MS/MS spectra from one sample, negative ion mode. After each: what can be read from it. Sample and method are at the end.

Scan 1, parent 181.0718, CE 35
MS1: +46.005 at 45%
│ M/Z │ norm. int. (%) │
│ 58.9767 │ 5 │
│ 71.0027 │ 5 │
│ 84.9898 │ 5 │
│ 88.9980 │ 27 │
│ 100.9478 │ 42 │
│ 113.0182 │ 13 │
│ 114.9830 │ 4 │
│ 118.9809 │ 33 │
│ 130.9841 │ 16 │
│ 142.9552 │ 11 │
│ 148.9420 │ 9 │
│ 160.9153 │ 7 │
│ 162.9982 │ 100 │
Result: Tentative composition C6H13O6-. A better scan would help confirm this. Some main peaks are unassigned, so the spectrum may be mixed. Elutes at 1281 s.

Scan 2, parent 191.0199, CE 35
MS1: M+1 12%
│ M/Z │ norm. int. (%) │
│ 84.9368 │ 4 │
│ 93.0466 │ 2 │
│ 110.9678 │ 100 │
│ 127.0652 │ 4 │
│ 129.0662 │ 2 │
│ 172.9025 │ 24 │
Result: Tentative composition C6H7O7-. A better scan would help confirm this. Some main peaks are unassigned, so the spectrum may be mixed. Elutes at 1257 s.

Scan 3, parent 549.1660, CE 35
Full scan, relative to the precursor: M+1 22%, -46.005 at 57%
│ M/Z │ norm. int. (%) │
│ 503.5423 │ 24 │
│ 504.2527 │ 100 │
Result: Tentative composition C19H33O18-. A better scan would help confirm this. Some main peaks are unassigned, so the spectrum may be mixed. Elutes at 1226 s.

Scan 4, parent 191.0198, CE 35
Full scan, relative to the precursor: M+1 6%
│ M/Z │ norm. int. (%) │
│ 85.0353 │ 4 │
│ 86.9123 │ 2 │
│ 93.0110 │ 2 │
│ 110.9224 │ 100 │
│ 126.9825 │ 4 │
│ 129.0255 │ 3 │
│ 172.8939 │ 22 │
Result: Tentative composition C6H7O7-. A better scan would help confirm this. Some main peaks are unassigned, so the spectrum may be mixed. Elutes at 1293 s.

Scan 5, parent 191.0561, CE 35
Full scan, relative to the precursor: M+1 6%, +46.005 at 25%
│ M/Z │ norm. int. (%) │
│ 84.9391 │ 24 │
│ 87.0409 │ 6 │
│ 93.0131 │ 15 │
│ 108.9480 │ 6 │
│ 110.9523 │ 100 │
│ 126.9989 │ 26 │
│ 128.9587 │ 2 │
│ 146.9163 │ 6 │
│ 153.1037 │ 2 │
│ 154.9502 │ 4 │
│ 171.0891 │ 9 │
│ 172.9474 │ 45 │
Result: Tentative composition C7H11O6-. A better scan would help confirm this. Some main peaks are unassigned, so the spectrum may be mixed. Elutes at 1183 s.

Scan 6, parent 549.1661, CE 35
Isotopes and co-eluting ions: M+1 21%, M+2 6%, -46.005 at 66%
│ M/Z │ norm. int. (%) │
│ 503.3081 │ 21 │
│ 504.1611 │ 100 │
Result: Tentative composition C19H33O18-. A better scan would help confirm this. Some main peaks are unassigned, so the spectrum may be mixed. Elutes at 1219 s.

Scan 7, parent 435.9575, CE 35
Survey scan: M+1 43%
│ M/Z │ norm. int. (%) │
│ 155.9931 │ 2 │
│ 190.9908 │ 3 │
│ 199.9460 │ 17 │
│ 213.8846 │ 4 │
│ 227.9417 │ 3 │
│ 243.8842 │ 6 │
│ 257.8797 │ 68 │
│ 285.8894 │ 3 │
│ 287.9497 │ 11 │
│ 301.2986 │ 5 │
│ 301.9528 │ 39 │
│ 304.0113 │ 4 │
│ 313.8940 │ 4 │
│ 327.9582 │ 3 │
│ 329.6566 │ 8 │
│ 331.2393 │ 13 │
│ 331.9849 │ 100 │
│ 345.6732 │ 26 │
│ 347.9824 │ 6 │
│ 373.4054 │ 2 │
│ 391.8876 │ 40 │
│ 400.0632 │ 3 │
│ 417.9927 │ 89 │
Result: Reads as inorganic or metal-containing ion. Elutes at 1276 s.

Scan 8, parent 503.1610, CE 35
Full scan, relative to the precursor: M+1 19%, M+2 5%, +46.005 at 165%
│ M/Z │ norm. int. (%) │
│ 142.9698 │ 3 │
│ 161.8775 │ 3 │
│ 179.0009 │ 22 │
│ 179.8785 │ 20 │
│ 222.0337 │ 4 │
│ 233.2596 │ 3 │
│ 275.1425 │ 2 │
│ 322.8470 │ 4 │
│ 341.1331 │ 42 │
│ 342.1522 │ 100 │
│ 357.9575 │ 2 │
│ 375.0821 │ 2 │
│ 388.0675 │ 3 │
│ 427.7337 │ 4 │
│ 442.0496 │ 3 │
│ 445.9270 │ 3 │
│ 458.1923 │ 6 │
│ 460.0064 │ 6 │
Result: Tentative composition C18H31O16-. Another ion of the same compound would help confirm this. Elutes at 1223 s.

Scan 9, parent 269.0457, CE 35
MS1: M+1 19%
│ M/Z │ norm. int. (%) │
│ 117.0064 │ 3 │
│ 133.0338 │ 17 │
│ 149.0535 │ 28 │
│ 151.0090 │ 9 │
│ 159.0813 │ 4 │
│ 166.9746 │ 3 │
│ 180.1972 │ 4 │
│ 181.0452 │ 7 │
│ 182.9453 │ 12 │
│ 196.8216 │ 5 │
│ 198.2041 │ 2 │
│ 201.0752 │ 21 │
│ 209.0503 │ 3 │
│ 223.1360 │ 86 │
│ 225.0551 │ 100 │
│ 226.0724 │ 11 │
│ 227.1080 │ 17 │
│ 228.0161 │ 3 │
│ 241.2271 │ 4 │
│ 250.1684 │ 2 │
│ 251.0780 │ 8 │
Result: Tentative composition C15H9O5-. Some main peaks are unassigned, so the spectrum may be mixed. Elutes at 1194 s.

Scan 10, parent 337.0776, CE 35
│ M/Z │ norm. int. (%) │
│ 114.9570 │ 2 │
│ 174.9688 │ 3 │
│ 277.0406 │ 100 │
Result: Tentative composition C12H17O11-. A better scan would help confirm this. Some main peaks are unassigned, so the spectrum may be mixed. Elutes at 1246 s.

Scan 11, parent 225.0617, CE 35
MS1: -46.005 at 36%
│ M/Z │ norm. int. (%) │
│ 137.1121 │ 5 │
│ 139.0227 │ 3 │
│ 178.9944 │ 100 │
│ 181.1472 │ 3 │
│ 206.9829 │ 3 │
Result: Tentative composition C7H13O8-. A better scan would help confirm this. Some main peaks are unassigned, so the spectrum may be mixed. Elutes at 1285 s.

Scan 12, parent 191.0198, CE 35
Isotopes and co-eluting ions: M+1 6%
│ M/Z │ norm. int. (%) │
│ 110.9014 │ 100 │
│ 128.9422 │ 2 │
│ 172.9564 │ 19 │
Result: Tentative composition C6H7O7-. Some main peaks are unassigned, so the spectrum may be mixed. Elutes at 1261 s.

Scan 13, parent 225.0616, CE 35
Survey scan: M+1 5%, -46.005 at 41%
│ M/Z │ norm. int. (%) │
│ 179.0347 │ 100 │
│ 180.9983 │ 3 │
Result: Ion formula C7H13O8-; adduct and structure open. A better scan would help confirm this. Some main peaks are unassigned, so the spectrum may be mixed. Elutes at 1197 s.

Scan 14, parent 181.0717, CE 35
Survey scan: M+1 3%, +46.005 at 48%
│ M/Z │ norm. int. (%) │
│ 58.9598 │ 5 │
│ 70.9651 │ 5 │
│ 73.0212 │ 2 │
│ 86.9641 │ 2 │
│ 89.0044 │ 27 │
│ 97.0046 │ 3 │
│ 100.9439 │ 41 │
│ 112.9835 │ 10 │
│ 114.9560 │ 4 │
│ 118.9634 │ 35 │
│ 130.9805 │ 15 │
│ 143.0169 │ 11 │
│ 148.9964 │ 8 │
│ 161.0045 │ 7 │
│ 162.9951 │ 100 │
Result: Tentative composition C6H13O6-. Some main peaks are unassigned, so the spectrum may be mixed. Elutes at 1187 s.

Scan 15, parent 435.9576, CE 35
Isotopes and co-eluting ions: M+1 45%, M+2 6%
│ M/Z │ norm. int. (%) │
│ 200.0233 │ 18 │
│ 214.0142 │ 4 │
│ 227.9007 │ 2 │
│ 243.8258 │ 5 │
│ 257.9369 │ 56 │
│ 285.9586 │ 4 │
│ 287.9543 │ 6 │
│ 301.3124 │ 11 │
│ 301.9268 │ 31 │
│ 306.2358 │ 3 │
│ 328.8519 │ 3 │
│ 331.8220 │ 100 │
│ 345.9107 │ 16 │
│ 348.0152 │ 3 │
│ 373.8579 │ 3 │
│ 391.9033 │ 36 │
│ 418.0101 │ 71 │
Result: Reads as inorganic or metal-containing ion. Elutes at 1280 s.

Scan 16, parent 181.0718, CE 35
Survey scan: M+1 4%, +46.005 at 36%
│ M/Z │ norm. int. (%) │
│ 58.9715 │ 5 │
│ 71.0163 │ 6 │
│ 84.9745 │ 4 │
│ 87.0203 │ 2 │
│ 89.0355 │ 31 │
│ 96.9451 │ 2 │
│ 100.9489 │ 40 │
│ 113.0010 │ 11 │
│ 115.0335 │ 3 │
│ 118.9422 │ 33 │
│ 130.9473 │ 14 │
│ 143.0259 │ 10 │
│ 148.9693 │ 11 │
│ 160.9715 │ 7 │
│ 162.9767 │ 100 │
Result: Tentative composition C6H13O6-. Some main peaks are unassigned, so the spectrum may be mixed. Elutes at 1193 s.

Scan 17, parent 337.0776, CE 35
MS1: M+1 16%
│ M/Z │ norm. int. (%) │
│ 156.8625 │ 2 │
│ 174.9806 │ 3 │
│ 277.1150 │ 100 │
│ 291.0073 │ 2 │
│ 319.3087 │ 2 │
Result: Tentative composition C12H17O11-. A better scan would help confirm this. Some main peaks are unassigned, so the spectrum may be mixed. Elutes at 1252 s.

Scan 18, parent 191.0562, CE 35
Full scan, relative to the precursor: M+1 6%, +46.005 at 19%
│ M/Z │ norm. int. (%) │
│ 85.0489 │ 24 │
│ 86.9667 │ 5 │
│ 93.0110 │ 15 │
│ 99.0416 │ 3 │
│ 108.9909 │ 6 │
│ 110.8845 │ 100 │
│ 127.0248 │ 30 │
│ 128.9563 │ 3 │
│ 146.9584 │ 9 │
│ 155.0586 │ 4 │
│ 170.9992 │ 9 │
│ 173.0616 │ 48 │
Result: Tentative composition C7H11O6-. Some main peaks are unassigned, so the spectrum may be mixed. Elutes at 1188 s.

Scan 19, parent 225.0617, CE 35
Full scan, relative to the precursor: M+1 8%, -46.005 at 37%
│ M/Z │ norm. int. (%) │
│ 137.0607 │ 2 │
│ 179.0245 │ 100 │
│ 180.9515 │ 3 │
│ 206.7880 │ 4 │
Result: Tentative composition C7H13O8-. A better scan would help confirm this. Some main peaks are unassigned, so the spectrum may be mixed. Elutes at 1220 s.

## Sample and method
Listed for the study as a whole: Petroselinum crispum, blank sample
Mass spectrometer: LTQ-FT (Thermo Fisher Scientific)
Run details: tissue: shoot; cultivar: Paramount; treatment: greenhouse grown
Data set: LC-MS analysis of parsley
